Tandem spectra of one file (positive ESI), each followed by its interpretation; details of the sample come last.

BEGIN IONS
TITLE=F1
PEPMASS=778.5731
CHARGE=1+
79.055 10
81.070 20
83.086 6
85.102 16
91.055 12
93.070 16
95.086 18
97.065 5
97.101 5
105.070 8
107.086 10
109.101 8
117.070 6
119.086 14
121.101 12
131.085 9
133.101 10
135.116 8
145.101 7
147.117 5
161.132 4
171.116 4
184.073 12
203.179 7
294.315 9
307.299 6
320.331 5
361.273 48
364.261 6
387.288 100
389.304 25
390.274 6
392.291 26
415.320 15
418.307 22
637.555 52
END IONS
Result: Composition C45H81NO7P+; not identified further. Retention 10.6 min. Collision energy 25.

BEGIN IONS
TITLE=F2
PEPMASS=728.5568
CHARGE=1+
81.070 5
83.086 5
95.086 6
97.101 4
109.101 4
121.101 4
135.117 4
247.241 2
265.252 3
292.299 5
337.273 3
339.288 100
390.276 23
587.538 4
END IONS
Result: Composition C41H79NO7P+; not identified further. Retention 10.7 min. Collision energy 25.

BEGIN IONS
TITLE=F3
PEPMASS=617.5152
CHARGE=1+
81.070 11 C6H9+
83.086 6 C6H11+
93.070 4 C7H9+
95.086 12 C7H11+
97.102 5 C7H13+
107.086 4 C8H11+
109.101 8 C8H13+
119.085 3 C9H11+
121.101 8 C9H13+
123.117 5 C9H15+
133.101 3 C10H13+
135.117 7 C10H15+
137.132 3 C10H17+
145.101 3 C11H13+
147.117 3 C11H15+
149.132 5 C11H17+
151.148 3 C11H19+
159.116 3 C12H15+
161.132 3 C12H17+
163.148 7 C12H19+
173.132 3 C13H17+
175.148 3 C13H19+
177.163 4 C13H21+
233.226 3
243.210 8 C18H27+
261.221 16
287.236 3
289.252 2 C20H33O+
313.274 3 C19H37O3+
335.257 11
337.273 3 C21H37O3+
339.289 24
525.465 10 C36H61O2+ (C3H8O3 lost)
543.476 6
599.502 24 C39H67O4+ (H2O lost)
617.513 100 precursor
END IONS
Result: Tentative composition C39H69O5+. (p = 0.70). Retention 10.6 min. Collision energy 25.

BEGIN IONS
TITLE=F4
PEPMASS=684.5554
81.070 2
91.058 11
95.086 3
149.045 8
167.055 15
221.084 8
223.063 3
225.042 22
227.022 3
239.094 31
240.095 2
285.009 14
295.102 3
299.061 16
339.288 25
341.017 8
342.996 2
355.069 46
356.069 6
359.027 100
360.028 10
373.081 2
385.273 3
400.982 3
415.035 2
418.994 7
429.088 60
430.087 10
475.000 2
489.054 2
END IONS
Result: Likely siloxane background ion. (p = 0.95) The spectrum may be mixed. Retention 10.6 min. Collision energy 25.

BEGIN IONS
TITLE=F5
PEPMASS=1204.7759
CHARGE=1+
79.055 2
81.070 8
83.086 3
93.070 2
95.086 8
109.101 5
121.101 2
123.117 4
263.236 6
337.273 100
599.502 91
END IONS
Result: Tentative composition C63H116NO16P2+. This ion alone may not settle the call. Retention 10.7 min. Collision energy 25.

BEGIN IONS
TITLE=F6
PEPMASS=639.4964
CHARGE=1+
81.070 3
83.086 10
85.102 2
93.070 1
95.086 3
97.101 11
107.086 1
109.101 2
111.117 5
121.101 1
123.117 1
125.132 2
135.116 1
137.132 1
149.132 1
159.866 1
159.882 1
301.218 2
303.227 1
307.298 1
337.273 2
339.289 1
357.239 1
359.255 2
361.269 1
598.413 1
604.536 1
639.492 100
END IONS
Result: Low-mass fragments fit 149.132 C11H17+, 135.116 C10H15+, 125.132 C9H17+, 123.117 C9H15+, 121.101 C9H13+, 111.117 C8H15+, 109.101 C8H13+, 107.086 C8H11+, 97.101 C7H13+, 95.086 C7H11+, 93.070 C7H9+, 85.102 C6H13+, 83.086 C6H11+, 81.070 C6H9+. Retention 10.6 min. Collision energy 25.

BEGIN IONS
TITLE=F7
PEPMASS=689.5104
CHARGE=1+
301.218 1 C20H29O2+
339.288 4 C19H40NaO3+
351.229 5 C22H32NaO2+
361.270 1
385.270 1
407.256 2 C25H36NaO3+
689.510 100 precursor
END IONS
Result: Tentative composition C43H70NaO5+. Retention 10.6 min. Collision energy 25.

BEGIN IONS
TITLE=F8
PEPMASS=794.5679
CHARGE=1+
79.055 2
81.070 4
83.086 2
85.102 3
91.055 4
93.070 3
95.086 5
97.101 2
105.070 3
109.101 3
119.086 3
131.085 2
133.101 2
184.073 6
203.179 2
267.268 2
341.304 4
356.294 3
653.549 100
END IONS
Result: Composition C45H81NO8P+; not identified further. Retention 10.7 min. Collision energy 25.

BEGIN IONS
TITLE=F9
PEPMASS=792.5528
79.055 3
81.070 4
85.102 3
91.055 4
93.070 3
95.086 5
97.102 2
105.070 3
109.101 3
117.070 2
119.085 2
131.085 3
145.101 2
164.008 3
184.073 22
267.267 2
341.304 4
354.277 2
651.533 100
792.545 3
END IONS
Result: Composition C45H79NO8P+; not identified further. Retention 10.6 min. Collision energy 25.

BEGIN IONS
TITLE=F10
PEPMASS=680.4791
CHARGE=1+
79.054 2
81.070 5 C6H9+
83.086 3
91.054 2
93.070 4 C7H9+
95.086 9 C7H11+
97.101 2
105.070 3
109.101 5 C8H13+
119.085 3
121.101 3
131.085 3
133.086 3
133.100 3
138.178 2
145.041 2
162.144 2
184.073 4 C5H15NO4P+
282.278 2
301.232 6
335.258 3
337.272 4
339.288 5
351.221 2
365.305 3
367.321 2
439.204 11 C26H32O4P+
495.265 86 C30H40O4P+ (C12H27N lost)
551.230 3
551.327 94
607.390 100 C38H56O4P+ (C4H11N lost)
607.504 4
644.608 2
662.607 5
663.453 55 C42H64O4P+ (NH3 lost)
END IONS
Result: [M+NH4]+ of C42H63O4P; probably Tris(2,4-di-tert-butylphenyl)phosphate, CC(C)(C)c1ccc(OP(=O)(Oc2ccc(C(C)(C)C)cc2C(C)(C)C)Oc2ccc(C(C)(C)C)cc2C(C)(C)C)c(C(C)(C)C)c1 or a near isomer. Likely class: Organic phosphoric acids and derivatives. (p = 0.74). Retention 10.6 min. Collision energy 25.
Possible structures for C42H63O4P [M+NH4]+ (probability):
  0.35 Tris(2,4-di-tert-butylphenyl)phosphate, CC(C)(C)c1ccc(OP(=O)(Oc2ccc(C(C)(C)C)cc2C(C)(C)C)Oc2ccc(C(C)(C)C)cc2C(C)(C)C)c(C(C)(C)C)c1
  0.04 tris(3,5-ditert-butylphenyl) phosphate, CC(C)(C)c1cc(OP(=O)(Oc2cc(C(C)(C)C)cc(C(C)(C)C)c2)Oc2cc(C(C)(C)C)cc(C(C)(C)C)c2)cc(C(C)(C)C)c1
  0.61 something else

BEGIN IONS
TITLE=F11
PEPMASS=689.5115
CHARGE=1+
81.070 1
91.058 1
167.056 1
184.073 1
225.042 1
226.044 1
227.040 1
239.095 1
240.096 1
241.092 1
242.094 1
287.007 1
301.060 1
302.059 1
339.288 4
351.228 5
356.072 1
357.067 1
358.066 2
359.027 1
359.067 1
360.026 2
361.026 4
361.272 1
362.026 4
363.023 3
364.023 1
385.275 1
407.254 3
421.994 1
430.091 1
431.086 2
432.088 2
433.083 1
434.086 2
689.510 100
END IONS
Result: Tentative composition C43H70NaO5+. Retention 10.7 min. Collision energy 25.

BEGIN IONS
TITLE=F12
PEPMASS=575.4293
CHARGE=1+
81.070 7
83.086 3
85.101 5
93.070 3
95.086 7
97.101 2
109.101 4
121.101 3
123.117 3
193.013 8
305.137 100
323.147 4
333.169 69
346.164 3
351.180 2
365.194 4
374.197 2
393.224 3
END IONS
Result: Tentative composition C35H59O6+. This spectrum alone may not be enough to confirm it. Retention 10.7 min. Collision energy 25.

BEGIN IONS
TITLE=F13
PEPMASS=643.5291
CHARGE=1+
81.070 9 C6H9+
83.086 6 C6H11+
93.070 4 C7H9+
95.086 11 C7H11+
97.101 4 C7H13+
107.086 4 C8H11+
109.101 8 C8H13+
119.085 4 C9H11+
121.101 8 C9H13+
123.117 5 C9H15+
133.101 4 C10H13+
135.117 6 C10H15+
145.101 3 C11H13+
147.117 4 C11H15+
149.132 5 C11H17+
161.132 4 C12H17+
163.147 4
173.132 4 C13H17+
175.148 6 C13H19+
177.164 3 C13H21+
189.163 4 C14H21+
203.179 5 C15H23+
269.226 4 C20H29+
287.236 18
289.252 8 C20H33O+
311.259 8 C19H35O3+
315.267 8
337.273 9 C21H37O3+
339.289 19
361.273 9
363.288 5
389.304 4
551.481 8 C38H63O2+ (C3H8O3 lost)
569.493 3 C38H65O3+ (C3H6O2 lost)
625.517 15
643.529 100 precursor
END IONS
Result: Tentative composition C41H71O5+. Likely class: Glycerolipids. (p = 0.86). Retention 10.6 min. Collision energy 25.

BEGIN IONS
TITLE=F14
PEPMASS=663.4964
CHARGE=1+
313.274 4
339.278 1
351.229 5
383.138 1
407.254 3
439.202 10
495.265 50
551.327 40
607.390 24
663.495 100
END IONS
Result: Composition C41H68NaO5+; not identified further. This ion alone may not settle the call. Much of the strong signal is not assigned to this ion. Retention 10.5 min. Collision energy 25.

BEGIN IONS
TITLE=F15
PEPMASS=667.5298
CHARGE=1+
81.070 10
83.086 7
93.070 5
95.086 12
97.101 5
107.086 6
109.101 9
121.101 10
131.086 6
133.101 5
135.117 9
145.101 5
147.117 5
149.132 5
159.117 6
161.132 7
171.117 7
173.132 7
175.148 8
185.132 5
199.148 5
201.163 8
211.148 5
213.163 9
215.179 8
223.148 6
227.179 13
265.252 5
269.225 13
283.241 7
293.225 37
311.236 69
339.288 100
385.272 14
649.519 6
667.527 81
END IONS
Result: Low-mass fragments fit 173.132 C13H17+, 171.117 C13H15+, 159.117 C12H15+, 149.132 C11H17+, 147.117 C11H15+, 145.101 C11H13+, 135.117 C10H15+, 133.101 C10H13+, 131.086 C10H11+, 121.101 C9H13+, 109.101 C8H13+, 107.086 C8H11+, 97.101 C7H13+, 95.086 C7H11+, 93.070 C7H9+, 83.086 C6H11+, 81.070 C6H9+. Retention 10.6 min. Collision energy 25.

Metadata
Mass spectrometer: Thermo Q Exactive Plus Orbitrap
This injection: run type: pooled QC; method: positive mode, reversed phase C18; chromatography: Reversed phase; ACQUITY UPLC CSH C18 (100 x 2.1mm,1.7um); material: Liver
Study: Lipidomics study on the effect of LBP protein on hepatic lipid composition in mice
